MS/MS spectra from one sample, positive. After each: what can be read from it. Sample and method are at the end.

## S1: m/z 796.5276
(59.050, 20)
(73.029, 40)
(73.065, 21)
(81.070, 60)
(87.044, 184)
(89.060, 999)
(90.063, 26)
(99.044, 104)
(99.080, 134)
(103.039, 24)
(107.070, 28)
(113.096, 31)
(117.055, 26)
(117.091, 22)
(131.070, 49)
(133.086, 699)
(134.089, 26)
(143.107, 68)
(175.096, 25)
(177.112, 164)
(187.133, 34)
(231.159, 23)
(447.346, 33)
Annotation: Best ion formula, uncertain: C36H78NO17+. Estimated probability 0.59. tR 154 s.
Peak assignments: 81.070 C6H9+; 87.044 C4H7O2+; 89.060 C4H9O2+; 99.044 C5H7O2+; 99.080 C6H11O+; 131.070 C6H11O3+; 143.107 C8H15O2+; 177.112 C8H17O4+

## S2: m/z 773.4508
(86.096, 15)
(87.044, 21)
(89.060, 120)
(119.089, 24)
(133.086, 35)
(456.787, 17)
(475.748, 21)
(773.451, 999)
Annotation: Fragments with one fitting formula: 89.060 C4H9O2+, 87.044 C4H7O2+, 86.096 C5H12N+. Formula: undetermined. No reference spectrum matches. tR 154 s.

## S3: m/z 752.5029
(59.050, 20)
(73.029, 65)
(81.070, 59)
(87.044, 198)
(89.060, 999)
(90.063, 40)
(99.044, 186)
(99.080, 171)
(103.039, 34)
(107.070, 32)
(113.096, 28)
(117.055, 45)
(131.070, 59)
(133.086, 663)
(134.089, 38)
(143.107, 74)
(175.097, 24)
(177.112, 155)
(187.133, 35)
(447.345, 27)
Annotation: Best ion formula, uncertain: C34H74NO16+. Estimated probability 0.61. tR 153 s.
Peak assignments: 73.029 C3H5O2+; 81.070 C6H9+; 87.044 C4H7O2+; 89.060 C4H9O2+; 99.044 C5H7O2+; 99.080 C6H11O+; 117.055 C5H9O3+; 131.070 C6H11O3+; 143.107 C8H15O2+; 177.112 C8H17O4+
Candidates for C34H70O16 [M+NH4]+, with the chance of each: CCCCOCCOCCOCCOCCOCCOCCOCCOCCOCCOCCOCCOCCOCCOCCOCCO (0.05); OCCOCCOCCOCCOCCOCCOCCOCCCCCCOCCOCCOCCOCCOCCOCCOCCO (in silico) (0.05); not listed (0.90)

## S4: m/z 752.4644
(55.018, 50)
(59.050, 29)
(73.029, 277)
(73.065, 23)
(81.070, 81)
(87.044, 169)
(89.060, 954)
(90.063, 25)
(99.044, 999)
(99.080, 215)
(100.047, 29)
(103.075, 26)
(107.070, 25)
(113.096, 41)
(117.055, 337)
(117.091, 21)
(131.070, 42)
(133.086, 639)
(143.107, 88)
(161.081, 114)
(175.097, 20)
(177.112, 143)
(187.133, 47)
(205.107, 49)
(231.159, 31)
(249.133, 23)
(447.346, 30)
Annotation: C33H70NO17+; most likely C33H66O17 as [M+NH4]+. No structure assigned. Estimated probability 0.87. tR 157 s.
Peak assignments: 55.018 C3H3O+; 73.029 C3H5O2+; 81.070 C6H9+; 87.044 C4H7O2+; 89.060 C4H9O2+; 99.044 C5H7O2+; 99.080 C6H11O+; 113.096 C7H13O+; 117.055 C5H9O3+; 131.070 C6H11O3+; 143.107 C8H15O2+; 161.081 C7H13O4+; 177.112 C8H17O4+; 187.133 C10H19O3+; 205.107 C9H17O5+

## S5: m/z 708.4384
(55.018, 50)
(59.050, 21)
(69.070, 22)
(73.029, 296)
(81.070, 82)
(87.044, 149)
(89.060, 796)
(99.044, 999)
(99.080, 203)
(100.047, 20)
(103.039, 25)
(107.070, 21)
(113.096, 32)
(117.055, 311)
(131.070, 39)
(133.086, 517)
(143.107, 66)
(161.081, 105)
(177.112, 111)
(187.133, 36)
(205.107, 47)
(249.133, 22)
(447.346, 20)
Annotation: C31H66NO16+; most likely C31H62O16 as [M+NH4]+. No structure assigned. Estimated probability 0.87. tR 154 s.
Peak assignments: 55.018 C3H3O+; 73.029 C3H5O2+; 81.070 C6H9+; 87.044 C4H7O2+; 89.060 C4H9O2+; 99.044 C5H7O2+; 99.080 C6H11O+; 117.055 C5H9O3+; 143.107 C8H15O2+; 161.081 C7H13O4+; 177.112 C8H17O4+; 205.107 C9H17O5+

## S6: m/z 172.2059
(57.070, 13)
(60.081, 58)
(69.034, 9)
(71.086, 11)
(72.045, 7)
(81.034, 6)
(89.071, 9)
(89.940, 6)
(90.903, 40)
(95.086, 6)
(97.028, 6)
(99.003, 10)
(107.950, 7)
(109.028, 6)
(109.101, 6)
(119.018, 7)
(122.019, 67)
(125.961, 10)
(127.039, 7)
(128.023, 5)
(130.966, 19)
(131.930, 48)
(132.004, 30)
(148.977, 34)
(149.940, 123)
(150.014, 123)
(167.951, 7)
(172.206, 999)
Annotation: Composition C11H26N+; not identified further. tR 156 s.

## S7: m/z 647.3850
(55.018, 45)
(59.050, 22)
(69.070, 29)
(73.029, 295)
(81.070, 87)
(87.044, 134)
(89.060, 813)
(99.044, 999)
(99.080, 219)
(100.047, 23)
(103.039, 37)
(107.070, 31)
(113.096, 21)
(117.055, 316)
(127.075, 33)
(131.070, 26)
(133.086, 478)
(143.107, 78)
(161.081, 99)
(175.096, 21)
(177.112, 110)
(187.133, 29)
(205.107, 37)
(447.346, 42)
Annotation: Best ion formula, uncertain: C29H59O15+. This ion alone may not settle the call. Estimated probability 0.59. tR 153 s.
Peak assignments: 55.018 C3H3O+; 73.029 C3H5O2+; 81.070 C6H9+; 87.044 C4H7O2+; 89.060 C4H9O2+; 99.044 C5H7O2+; 99.080 C6H11O+; 117.055 C5H9O3+; 143.107 C8H15O2+; 161.081 C7H13O4+; 177.112 C8H17O4+; 447.346 C28H47O4+

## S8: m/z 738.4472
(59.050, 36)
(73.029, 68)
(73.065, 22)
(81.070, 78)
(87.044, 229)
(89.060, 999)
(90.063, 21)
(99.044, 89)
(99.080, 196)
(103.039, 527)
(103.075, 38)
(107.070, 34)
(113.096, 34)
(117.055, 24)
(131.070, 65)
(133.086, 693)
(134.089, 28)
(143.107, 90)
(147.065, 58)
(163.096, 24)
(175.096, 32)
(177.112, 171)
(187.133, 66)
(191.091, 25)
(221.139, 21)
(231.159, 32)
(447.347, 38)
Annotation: C32H68NO17+; most likely C32H64O17 as [M+NH4]+. No structure assigned. Estimated probability 0.84. tR 153 s.
Peak assignments: 73.029 C3H5O2+; 81.070 C6H9+; 87.044 C4H7O2+; 89.060 C4H9O2+; 99.044 C5H7O2+; 99.080 C6H11O+; 103.039 C4H7O3+; 131.070 C6H11O3+; 143.107 C8H15O2+; 147.065 C6H11O4+; 177.112 C8H17O4+; 187.133 C10H19O3+
Candidates for C32H64O17 [M+NH4]+, with the chance of each: CC(C)(C)OC(=O)COCCOCCOCCOCCOCCOCCOCCOCCOCCOCCOCCOCCOCCOO (in silico) (0.07); CC(=O)OCCOCCOCCOCCOCCOCCOCCOCCOCCOCCOCCOCCOCCOCCOCCO (0.04); not listed (0.89)

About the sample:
Source given for the study: environmental samples
Instrument: Q Exactive
Study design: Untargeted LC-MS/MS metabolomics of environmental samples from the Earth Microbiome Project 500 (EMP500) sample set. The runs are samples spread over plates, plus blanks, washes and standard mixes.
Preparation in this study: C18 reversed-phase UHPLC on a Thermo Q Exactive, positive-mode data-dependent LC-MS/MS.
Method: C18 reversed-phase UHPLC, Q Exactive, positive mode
Dataset: EMP 500 Metabolomics
Keywords: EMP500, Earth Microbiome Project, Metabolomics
